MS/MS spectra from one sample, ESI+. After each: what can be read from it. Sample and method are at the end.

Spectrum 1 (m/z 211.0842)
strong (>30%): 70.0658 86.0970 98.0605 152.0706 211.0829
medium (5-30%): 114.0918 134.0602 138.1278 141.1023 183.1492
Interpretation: Mass differences fit C2H8NO4P to 70.0658. Small ions: 152.0706 C8H10NO2+, 114.0918 C6H12NO+, 98.0605 C5H8NO+, 86.0970 C5H12N+. tR 4.6 min.

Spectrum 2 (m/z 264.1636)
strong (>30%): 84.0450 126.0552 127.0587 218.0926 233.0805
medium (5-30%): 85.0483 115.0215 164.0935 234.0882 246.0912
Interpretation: Unassigned. tR 4.7 min.

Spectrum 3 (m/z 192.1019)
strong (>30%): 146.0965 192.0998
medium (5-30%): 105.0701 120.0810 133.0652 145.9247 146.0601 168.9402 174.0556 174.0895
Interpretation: Tentative formulas, best first: C11H14NO2+ (59% of fragment height). If right, neutral C11H13NO2, [M+H]+. If C11H14NO2+: peaks explained: 146.0965 C10H12N+, 146.0601 C9H8NO+, 133.0652 C9H9O+, 120.0810 C8H10N+, 105.0701 C8H9+. Mass differences fit CH2O2 to 146.0965, C2H6O to 146.0601. tR 4.8 min.

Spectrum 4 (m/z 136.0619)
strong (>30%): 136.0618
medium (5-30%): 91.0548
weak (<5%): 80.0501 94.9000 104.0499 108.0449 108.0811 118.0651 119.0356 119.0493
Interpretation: Composition C5H6N5+; not identified further. tR 4.9 min.

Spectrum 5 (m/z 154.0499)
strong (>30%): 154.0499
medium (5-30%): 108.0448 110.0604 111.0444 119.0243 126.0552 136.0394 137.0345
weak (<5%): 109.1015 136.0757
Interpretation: Ion C7H8NO3+, likely [M+H]+ of C7H7NO3; structure open. tR 4.9 min.
Fragment ions: m/z 154.0499 C7H8NO3+ precursor; m/z 136.0394 C7H6NO2+; m/z 126.0552 C6H8NO2+; m/z 111.0444 C6H7O2+; m/z 110.0604 C6H8NO+; m/z 108.0448 C6H6NO+

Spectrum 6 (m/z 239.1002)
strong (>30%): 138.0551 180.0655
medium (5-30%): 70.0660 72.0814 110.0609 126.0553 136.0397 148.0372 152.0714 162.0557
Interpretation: [M+Na]+ of C9H16N2O4; best candidate, uncertain: 2,5-Bis(acetylamino)pentanoic acid, CC(=O)NCCCC(NC(C)=O)C(=O)O. tR 5.3 min.
Fragment ions: m/z 180.0655 C9H10NO3+; m/z 162.0557 C9H8NO2+; m/z 152.0714 C8H10NO2+; m/z 148.0372 C6H7NNaO2+; m/z 138.0551 C7H8NO2+; m/z 136.0397 C7H6NO2+; m/z 126.0553 C6H8NO2+; m/z 110.0609 C6H8NO+; m/z 72.0814 C4H10N+; m/z 70.0660 C4H8N+
Possible structures for C9H16N2O4 [M+Na]+ (probability): 2,5-Bis(acetylamino)pentanoic acid, CC(=O)NCCCC(NC(C)=O)C(=O)O: 0.58; none of these: 0.42

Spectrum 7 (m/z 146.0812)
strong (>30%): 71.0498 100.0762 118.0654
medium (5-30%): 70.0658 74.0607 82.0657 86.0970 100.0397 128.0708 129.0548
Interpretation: Ion C6H12NO3+, likely [M+H]+ of C6H11NO3; structure open. tR 5.5 min.
Fragment ions: m/z 129.0548 C6H9O3+; m/z 128.0708 C6H10NO2+; m/z 100.0762 C5H10NO+; m/z 100.0397 C4H6NO2+; m/z 82.0657 C5H8N+; m/z 74.0607 C3H8NO+; m/z 71.0498 C4H7O+; m/z 70.0658 C4H8N+

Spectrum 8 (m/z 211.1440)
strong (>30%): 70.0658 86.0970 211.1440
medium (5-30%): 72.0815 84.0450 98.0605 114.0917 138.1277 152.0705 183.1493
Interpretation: Likely Cyclo(proline-leucine), CC(C)CC1NC(=O)C2CCCN2C1=O or a close isomer (C11H18N2O2, [M+H]+). Likely class: Carboxylic acids and derivatives. tR 5.7 min.
Fragment ions: m/z 211.1440 C11H19N2O2+ precursor; m/z 183.1493 C10H19N2O+; m/z 152.0705 C8H10NO2+; m/z 138.1277 C9H16N+; m/z 114.0917 C6H12NO+; m/z 98.0605 C5H8NO+; m/z 86.0970 C5H12N+; m/z 84.0450 C4H6NO+; m/z 72.0815 C4H10N+; m/z 70.0658 C4H8N+
Possible structures for C11H18N2O2 [M+H]+ (probability): Cyclo(proline-leucine), CC(C)CC1NC(=O)C2CCCN2C1=O: 0.34; none of these: 0.66

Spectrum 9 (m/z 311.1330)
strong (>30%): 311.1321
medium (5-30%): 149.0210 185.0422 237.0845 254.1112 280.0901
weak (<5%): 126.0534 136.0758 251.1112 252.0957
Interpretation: Mass differences fit CH5N to 280.0901. tR 5.7 min.

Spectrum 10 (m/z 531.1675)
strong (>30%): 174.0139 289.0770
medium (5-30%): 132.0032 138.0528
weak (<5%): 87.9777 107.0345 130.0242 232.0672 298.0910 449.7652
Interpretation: Tentative formulas, best first: C21H32NaO14+ (82% of fragment height). tR 5.8 min.

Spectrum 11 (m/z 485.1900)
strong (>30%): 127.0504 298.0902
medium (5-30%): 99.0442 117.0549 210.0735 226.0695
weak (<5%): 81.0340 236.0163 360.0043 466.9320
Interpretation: Ion formula probably C20H29N4O10+. tR 5.9 min.
Fragment ions: m/z 127.0504 C5H7N2O2+; m/z 117.0549 C5H9O3+; m/z 99.0442 C5H7O2+; m/z 81.0340 C5H5O+
Possible structures for C10H14N2O5 [2M+H]+ (probability): Thymidine, Cc1cn(C2CC(O)C(CO)O2)c(=O)[nH]c1=O: 0.30; none of these: 0.70

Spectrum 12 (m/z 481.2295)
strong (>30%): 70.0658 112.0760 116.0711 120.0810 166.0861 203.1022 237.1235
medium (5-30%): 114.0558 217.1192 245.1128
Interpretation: Ion formula probably C22H33N4O8+. tR 6.0 min.
Fragment ions: m/z 245.1128 C10H17N2O5+; m/z 237.1235 C12H17N2O3+; m/z 217.1192 C9H17N2O4+; m/z 203.1022 C8H15N2O4+; m/z 166.0861 C9H12NO2+; m/z 120.0810 C8H10N+; m/z 116.0711 C5H10NO2+; m/z 114.0558 C5H8NO2+; m/z 112.0760 C6H10NO+; m/z 70.0658 C4H8N+

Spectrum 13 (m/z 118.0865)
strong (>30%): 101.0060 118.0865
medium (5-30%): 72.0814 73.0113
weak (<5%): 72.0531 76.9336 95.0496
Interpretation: Ion formula probably C5H12NO2+. The call may need more than this one scan. tR 6.2 min.

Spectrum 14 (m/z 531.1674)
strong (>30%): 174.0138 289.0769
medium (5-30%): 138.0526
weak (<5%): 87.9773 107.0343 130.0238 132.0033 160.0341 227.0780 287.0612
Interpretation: Tentative formulas, best first: C21H32NaO14+ (96% of fragment height). If right, neutral C21H32O14, [M+Na]+. tR 6.2 min.

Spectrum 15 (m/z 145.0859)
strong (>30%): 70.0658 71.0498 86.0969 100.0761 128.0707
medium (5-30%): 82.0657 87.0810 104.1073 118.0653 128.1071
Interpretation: Small ions: 100.0761 C5H10NO+, 87.0810 C5H11O+, 82.0657 C5H8N+. tR 6.5 min.

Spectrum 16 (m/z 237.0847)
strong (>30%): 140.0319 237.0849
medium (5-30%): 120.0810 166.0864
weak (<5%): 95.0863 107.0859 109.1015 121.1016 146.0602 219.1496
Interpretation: Ion C9H14N2NaO4+, likely [M+Na]+ of C9H14N2O4; structure open. Likely class: Carboxylic acids and derivatives. A better scan would help confirm this. tR 6.6 min.
Fragment ions: m/z 237.0849 C9H14N2NaO4+ precursor; m/z 166.0864 C9H12NO2+; m/z 146.0602 C9H8NO+; m/z 140.0319 C4H7NNaO3+; m/z 121.1016 C9H13+; m/z 120.0810 C8H10N+; m/z 109.1015 C8H13+; m/z 107.0859 C8H11+; m/z 95.0863 C7H11+
Possible structures for C9H14N2O4 [M+Na]+ (probability): NC(=O)CCC(=O)N1CCCC1C(=O)O (in silico): 0.11; none of these: 0.89

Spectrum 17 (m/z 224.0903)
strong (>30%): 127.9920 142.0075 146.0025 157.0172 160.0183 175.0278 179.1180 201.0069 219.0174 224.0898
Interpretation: Unknown. tR 6.7 min.

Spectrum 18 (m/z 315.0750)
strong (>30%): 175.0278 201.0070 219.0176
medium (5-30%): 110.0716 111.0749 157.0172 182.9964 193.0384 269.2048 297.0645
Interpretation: Mass differences fit H2O to 297.0645. Small ions: 110.0716 C5H8N3+. tR 6.7 min.

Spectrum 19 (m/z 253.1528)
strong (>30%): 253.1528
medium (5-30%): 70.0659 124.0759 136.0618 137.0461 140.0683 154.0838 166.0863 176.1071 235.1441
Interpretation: Small ions: 136.0618 C5H6N5+, 124.0759 C7H10NO+. tR 6.8 min.

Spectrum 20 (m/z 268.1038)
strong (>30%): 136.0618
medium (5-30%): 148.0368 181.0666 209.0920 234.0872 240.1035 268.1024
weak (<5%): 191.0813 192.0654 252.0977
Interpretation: Tentative formulas, best first: C10H14N5O4+ (56% of fragment height). If right, neutral C10H13N5O4, [M+H]+. Mass differences fit C5H8O4 to 136.0618. Small ions: 136.0618 C5H6N5+. tR 6.9 min.

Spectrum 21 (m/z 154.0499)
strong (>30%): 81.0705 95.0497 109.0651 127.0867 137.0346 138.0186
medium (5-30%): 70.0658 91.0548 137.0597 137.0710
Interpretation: Ion C7H8NO3+, likely [M+H]+ of C7H7NO3; structure open. Much of the strong signal is not assigned to this ion. tR 6.9 min.

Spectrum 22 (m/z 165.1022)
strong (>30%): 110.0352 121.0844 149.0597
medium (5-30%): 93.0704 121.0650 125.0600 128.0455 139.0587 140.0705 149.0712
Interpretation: Composition C9H13N2O+; not identified further. A better scan would help confirm this. Much of the strong signal is not assigned to this ion. tR 7.1 min.

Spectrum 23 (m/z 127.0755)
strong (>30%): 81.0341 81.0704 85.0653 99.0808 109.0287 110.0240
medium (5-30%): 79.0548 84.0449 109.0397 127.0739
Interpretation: Ion C7H11O2+, likely [M+H]+ of C7H10O2; structure open. A better scan would help confirm this. tR 7.1 min.
Fragment ions: m/z 99.0808 C6H11O+; m/z 85.0653 C5H9O+; m/z 81.0704 C6H9+; m/z 81.0341 C5H5O+; m/z 79.0548 C6H7+
Possible structures for C7H10O2 [M+H]+ (probability): 2-(Ethoxymethyl)furan, CCOCc1ccco1: 0.27; 6-heptynoic acid, C#CCCCCC(=O)O: 0.07; 3-propylcyclobutane-1,2-dione, CCCC1CC(=O)C1=O: 0.03; none of these: 0.63

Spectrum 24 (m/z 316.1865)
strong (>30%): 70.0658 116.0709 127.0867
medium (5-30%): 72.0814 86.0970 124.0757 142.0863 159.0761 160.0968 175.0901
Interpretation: Ion C14H26N3O5+, likely [M+H]+ of C14H25N3O5; structure open. tR 7.3 min.
Fragment ions: m/z 160.0968 C7H14NO3+; m/z 159.0761 C6H11N2O3+; m/z 142.0863 C7H12NO2+; m/z 127.0867 C6H11N2O+; m/z 124.0757 C7H10NO+; m/z 116.0709 C5H10NO2+; m/z 86.0970 C5H12N+; m/z 72.0814 C4H10N+; m/z 70.0658 C4H8N+

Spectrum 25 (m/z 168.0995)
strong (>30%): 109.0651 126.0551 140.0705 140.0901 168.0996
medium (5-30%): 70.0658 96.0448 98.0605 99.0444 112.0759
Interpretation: Composition C7H15NNaO2+; not identified further. This ion alone may not settle the call. tR 7.3 min.

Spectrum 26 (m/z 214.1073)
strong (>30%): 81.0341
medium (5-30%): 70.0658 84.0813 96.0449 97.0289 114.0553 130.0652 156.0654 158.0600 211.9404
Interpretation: Ion C10H16NO4+, likely [M+H]+ of C10H15NO4; structure open. tR 7.3 min.
Fragment ions: m/z 156.0654 C7H10NO3+; m/z 130.0652 C9H8N+; m/z 114.0553 C5H8NO2+; m/z 97.0289 C5H5O2+; m/z 96.0449 C5H6NO+; m/z 84.0813 C5H10N+; m/z 81.0341 C5H5O+; m/z 70.0658 C4H8N+

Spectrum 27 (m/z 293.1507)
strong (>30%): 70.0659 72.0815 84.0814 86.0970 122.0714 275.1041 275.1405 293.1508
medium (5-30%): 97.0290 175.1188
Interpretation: Mass differences fit H2O to 275.1405. Small ions: 97.0290 C5H5O2+, 86.0970 C5H12N+, 84.0814 C5H10N+. tR 7.3 min.

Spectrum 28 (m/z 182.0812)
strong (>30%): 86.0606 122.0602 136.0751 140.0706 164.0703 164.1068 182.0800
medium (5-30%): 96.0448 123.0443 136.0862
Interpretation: Ion C9H12NO3+, likely [M+H]+ of C9H11NO3; structure open. tR 7.3 min.
Fragment ions: m/z 182.0800 C9H12NO3+ precursor; m/z 164.0703 C9H10NO2+; m/z 140.0706 C7H10NO2+; m/z 136.0751 C8H10NO+; m/z 123.0443 C7H7O2+; m/z 122.0602 C7H8NO+; m/z 96.0448 C5H6NO+; m/z 86.0606 C4H8NO+
Possible structures for C9H11NO3 [M+H]+ (probability): Tyrosine, NC(Cc1ccc(O)cc1)C(=O)O: 0.17; none of these: 0.83

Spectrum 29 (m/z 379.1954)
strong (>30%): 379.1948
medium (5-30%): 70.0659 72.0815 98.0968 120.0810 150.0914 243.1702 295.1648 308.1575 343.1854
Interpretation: Ion C16H28N4NaO5+, likely [M+Na]+ of C16H28N4O5; structure open. Likely class: Carboxylic acids and derivatives. This ion alone may not settle the call. tR 7.5 min.
Fragment ions: m/z 379.1948 C16H28N4NaO5+ precursor; m/z 308.1575 C13H23N3NaO4+; m/z 295.1648 C15H23N2O4+; m/z 243.1702 C12H23N2O3+; m/z 150.0914 C9H12NO+; m/z 120.0810 C8H10N+; m/z 98.0968 C6H12N+; m/z 72.0815 C4H10N+; m/z 70.0659 C4H8N+

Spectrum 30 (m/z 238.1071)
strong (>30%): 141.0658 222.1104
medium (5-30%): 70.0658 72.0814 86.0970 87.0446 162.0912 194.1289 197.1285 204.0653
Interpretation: Ion formula probably C12H16NO4+. tR 7.5 min.

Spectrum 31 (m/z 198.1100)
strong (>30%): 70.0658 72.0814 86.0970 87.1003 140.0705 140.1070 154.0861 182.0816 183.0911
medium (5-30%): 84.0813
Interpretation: Small ions: 154.0861 C8H12NO2+, 140.0705 C7H10NO2+, 86.0970 C5H12N+, 84.0813 C5H10N+, 72.0814 C4H10N+. tR 7.6 min.

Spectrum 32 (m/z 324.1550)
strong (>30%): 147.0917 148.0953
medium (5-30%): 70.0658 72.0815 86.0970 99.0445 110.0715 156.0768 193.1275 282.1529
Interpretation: Small ions: 156.0768 C6H10N3O2+, 147.0917 C9H11N2+, 110.0715 C5H8N3+, 99.0445 C5H7O2+, 86.0970 C5H12N+. tR 7.7 min.

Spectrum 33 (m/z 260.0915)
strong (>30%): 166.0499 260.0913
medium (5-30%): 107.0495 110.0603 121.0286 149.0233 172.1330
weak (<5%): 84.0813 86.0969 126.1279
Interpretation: Ion C14H14NO4+, likely [M+H]+ of C14H13NO4; structure open. tR 7.7 min.
Fragment ions: m/z 260.0913 C14H14NO4+ precursor; m/z 166.0499 C8H8NO3+; m/z 149.0233 C8H5O3+; m/z 121.0286 C7H5O2+; m/z 110.0603 C6H8NO+; m/z 107.0495 C7H7O+

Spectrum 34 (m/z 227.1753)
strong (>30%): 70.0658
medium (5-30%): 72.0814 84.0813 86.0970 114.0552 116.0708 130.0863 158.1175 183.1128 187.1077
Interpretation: Ion C12H23N2O2+, likely [M+H]+ of C12H22N2O2; structure open. tR 7.7 min.
Fragment ions: m/z 183.1128 C9H15N2O2+; m/z 158.1175 C8H16NO2+; m/z 130.0863 C6H12NO2+; m/z 116.0708 C5H10NO2+; m/z 114.0552 C5H8NO2+; m/z 86.0970 C5H12N+; m/z 84.0813 C5H10N+; m/z 72.0814 C4H10N+; m/z 70.0658 C4H8N+

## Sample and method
Species named by the depositors: Streptomyces
Mass spectrometer: Q Exactive
Medium: MYM
Genotype: wild type
Extract: methanol
Project: Comparative genomics metabolomics analysis of Streptomyces species
Accession: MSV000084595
